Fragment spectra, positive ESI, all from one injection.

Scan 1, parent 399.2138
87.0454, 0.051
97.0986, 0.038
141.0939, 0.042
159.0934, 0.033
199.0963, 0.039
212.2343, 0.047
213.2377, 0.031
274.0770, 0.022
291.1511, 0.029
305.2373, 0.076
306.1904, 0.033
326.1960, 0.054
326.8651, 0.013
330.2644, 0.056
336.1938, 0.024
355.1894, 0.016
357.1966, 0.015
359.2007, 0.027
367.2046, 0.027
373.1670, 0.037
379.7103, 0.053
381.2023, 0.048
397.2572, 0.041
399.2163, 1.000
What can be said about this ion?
Mass differences fit H2O to 381.2023. Fragments with one fitting formula: 87.0454 C4H7O2+. Eluted at 274 s.

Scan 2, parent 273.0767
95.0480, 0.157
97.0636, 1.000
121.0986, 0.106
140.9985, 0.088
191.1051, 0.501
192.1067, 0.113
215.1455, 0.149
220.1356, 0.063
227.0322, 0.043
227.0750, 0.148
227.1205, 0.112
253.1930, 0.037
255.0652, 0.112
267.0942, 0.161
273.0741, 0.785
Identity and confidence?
Tentative formulas, best first: C10H18NaO5S+ 0.30; C12H17O5S+ 0.09. Mass differences fit H2O to 255.0652. Eluted at 247 s.

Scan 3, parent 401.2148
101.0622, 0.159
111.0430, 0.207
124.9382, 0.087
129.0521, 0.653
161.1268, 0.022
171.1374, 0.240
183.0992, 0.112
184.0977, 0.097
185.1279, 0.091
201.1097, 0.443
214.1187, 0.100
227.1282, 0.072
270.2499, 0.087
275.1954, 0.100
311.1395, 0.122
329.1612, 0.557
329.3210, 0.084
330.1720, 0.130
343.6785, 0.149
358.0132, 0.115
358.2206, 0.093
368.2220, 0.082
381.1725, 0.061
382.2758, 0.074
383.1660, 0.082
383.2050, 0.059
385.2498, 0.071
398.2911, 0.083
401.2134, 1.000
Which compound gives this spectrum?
Tentative composition C20H33O8+. Eluted at 304 s.

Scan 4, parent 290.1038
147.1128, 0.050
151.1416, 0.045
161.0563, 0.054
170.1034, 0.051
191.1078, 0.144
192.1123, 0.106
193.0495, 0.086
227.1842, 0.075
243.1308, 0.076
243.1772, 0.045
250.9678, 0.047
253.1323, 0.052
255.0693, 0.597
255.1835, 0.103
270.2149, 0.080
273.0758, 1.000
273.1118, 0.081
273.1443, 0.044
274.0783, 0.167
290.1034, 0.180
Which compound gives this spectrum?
Tentative formulas, best first: C12H20NO5S+ 0.25. Mass differences fit NH3 to 273.0758. Eluted at 247 s.

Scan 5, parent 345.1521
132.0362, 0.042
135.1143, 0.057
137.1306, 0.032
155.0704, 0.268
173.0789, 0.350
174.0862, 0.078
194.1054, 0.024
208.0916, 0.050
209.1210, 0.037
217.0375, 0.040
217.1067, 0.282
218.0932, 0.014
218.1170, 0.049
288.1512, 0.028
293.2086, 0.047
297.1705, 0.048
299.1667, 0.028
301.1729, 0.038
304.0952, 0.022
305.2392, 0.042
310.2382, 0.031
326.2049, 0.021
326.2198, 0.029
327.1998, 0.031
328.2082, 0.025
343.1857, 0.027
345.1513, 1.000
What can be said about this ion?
Tentative composition C16H25O8+. This ion alone may not settle the call. Eluted at 245 s.
Peak formulas, by exact mass: 345.1513: precursor; 217.1067: C10H17O5+; 173.0789: C8H13O4+; 155.0704: C8H11O3+; 137.1306: C10H17+

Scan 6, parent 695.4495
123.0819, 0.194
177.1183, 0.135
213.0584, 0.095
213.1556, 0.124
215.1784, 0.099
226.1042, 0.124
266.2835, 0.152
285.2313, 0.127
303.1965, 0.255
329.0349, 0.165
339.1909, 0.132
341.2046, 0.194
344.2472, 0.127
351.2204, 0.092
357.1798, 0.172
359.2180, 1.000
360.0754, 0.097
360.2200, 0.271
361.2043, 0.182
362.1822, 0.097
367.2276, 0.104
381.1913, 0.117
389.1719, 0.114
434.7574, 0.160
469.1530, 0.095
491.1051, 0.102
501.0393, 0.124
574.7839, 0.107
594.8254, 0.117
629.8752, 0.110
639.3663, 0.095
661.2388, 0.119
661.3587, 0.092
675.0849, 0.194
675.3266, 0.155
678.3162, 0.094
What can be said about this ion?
Tentative composition C40H64NaO8+. This ion alone may not settle the call. Eluted at 256 s.
Peak formulas, by exact mass: 361.2043: C21H29O5+; 341.2046: C20H30NaO3+; 339.1909: C20H28NaO3+; 303.1965: C19H27O3+; 213.0584: C6H13O8+; 123.0819: C8H11O+

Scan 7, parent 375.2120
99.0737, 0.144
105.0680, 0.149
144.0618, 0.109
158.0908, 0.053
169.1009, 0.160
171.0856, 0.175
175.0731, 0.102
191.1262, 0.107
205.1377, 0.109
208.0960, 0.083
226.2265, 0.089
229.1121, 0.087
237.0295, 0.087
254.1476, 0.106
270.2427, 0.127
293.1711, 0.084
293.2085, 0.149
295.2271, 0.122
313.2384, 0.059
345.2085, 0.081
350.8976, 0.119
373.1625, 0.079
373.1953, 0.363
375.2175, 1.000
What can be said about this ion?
Composition C20H32NaO5+; not identified further. This ion alone may not settle the call. Eluted at 269 s.

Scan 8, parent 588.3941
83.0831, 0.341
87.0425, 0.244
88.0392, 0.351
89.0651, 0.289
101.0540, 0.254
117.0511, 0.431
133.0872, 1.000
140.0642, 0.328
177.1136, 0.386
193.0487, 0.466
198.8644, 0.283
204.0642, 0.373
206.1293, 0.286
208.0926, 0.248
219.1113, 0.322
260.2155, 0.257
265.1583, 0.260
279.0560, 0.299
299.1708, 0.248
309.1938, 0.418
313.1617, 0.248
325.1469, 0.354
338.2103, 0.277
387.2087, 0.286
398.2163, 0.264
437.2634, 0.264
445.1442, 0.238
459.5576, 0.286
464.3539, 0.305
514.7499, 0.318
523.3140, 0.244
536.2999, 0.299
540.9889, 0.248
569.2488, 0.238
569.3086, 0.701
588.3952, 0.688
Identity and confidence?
Fragments with one fitting formula: 88.0392 C3H6NO2+, 87.0425 C4H7O2+. Eluted at 253 s.

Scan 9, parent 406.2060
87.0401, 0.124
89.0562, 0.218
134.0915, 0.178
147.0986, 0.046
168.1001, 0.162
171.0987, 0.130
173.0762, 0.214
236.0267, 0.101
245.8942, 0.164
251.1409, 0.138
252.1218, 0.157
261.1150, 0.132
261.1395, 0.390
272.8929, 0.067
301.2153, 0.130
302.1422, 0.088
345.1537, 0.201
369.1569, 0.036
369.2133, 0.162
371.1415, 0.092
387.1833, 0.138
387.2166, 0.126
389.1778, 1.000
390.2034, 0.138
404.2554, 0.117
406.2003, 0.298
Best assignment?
Mass differences fit NH3 to 389.1778. Eluted at 247 s.

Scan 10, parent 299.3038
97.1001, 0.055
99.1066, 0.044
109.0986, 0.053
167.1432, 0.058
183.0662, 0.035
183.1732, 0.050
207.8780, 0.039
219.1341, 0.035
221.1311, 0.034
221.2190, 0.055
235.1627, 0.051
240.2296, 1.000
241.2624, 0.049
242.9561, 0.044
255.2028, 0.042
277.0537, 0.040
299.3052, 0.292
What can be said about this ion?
Tentative formulas, best first: C18H39N2O+ 0.25. Mass differences fit C3H9N to 240.2296. Fragments with one fitting formula: 97.1001 C7H13+. Eluted at 279 s.

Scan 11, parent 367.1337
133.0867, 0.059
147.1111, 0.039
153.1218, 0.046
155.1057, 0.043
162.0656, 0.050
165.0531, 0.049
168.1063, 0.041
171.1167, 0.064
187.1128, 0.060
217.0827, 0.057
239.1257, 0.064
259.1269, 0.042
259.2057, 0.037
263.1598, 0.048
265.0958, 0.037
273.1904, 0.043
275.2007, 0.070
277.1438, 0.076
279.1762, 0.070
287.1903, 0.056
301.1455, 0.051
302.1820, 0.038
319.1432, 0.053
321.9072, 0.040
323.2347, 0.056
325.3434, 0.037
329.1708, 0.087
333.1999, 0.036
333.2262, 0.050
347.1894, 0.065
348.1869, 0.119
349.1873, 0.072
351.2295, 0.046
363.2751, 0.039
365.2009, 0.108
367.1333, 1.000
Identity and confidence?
Tentative composition C16H24NaO8+. This ion alone may not settle the call. Eluted at 246 s.

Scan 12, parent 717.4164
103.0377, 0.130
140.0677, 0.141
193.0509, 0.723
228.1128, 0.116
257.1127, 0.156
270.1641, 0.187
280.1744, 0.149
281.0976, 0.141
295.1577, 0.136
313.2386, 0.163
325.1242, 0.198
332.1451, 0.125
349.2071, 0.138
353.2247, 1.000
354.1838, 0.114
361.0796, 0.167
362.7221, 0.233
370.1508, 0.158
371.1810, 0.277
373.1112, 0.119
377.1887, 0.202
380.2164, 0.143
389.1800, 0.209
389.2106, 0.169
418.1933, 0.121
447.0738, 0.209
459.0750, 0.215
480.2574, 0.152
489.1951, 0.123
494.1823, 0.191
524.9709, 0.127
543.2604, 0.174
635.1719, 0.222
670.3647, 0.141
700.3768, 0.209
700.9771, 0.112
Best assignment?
Tentative formulas, best first: C40H61O11+ 0.09. Fragments with one fitting formula: 103.0377 C4H7O3+. Eluted at 249 s.

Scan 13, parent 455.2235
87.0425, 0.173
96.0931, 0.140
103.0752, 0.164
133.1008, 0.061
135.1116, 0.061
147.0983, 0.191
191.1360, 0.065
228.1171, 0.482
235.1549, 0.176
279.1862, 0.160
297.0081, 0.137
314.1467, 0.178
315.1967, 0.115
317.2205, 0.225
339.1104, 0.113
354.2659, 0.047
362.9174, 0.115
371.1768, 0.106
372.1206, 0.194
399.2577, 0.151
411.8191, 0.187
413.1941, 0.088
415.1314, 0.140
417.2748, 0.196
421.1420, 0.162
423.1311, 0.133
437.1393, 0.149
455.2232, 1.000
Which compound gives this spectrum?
Composition C21H36NaO9+; not identified further. This ion alone may not settle the call. Much of the strong signal is not assigned to this ion. Eluted at 262 s.

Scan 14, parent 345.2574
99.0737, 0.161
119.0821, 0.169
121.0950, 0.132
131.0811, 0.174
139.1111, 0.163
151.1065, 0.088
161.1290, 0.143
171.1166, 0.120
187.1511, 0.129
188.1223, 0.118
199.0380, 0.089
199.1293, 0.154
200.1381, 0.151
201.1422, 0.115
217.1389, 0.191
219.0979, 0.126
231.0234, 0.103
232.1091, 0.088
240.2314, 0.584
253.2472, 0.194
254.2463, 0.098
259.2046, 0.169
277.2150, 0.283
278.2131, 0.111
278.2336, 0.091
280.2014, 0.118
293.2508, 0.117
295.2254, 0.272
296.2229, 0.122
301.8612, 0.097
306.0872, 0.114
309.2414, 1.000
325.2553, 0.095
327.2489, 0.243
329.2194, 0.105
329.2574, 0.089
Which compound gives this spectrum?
Mass differences fit H2O to 327.2489. Eluted at 311 s.

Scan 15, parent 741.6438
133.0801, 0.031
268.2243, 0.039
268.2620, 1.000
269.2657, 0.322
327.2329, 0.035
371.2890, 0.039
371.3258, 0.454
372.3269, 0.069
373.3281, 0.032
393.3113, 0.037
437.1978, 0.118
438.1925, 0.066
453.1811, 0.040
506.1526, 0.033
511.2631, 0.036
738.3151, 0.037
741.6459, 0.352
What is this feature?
Tentative composition C42H85N4O6+. Eluted at 312 s.
Peak formulas, by exact mass: 741.6459: precursor; 371.3258: C21H43N2O3+; 268.2620: C17H34NO+
Possible structures for C21H42N2O3 [2M+H]+ (probability): Myristamidopropyl betaine, CCCCCCCCCCCCCC(=O)NCCC[N+](C)(C)CC(=O)[O-] 0.30; none of these 0.70

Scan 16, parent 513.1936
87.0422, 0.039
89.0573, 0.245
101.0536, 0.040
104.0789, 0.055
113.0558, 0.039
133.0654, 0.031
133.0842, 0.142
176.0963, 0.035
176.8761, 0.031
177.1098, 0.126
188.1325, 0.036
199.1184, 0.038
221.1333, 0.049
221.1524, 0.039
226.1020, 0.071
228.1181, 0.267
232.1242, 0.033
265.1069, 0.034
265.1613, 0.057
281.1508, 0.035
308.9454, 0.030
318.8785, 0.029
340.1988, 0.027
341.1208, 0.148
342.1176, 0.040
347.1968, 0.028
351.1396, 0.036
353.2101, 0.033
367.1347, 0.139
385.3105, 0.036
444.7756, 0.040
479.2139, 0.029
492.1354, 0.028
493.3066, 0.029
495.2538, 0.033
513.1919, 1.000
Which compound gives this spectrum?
Mass differences fit C6H10O4 to 367.1347, C6H10O5 to 351.1396. Fragments with one fitting formula: 87.0422 C4H7O2+. Eluted at 241 s.

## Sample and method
Organism: Homo sapiens
Acquired on: maXis
Preparation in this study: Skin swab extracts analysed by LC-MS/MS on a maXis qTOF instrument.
Material: skin swab extract
Dataset: skin swabs
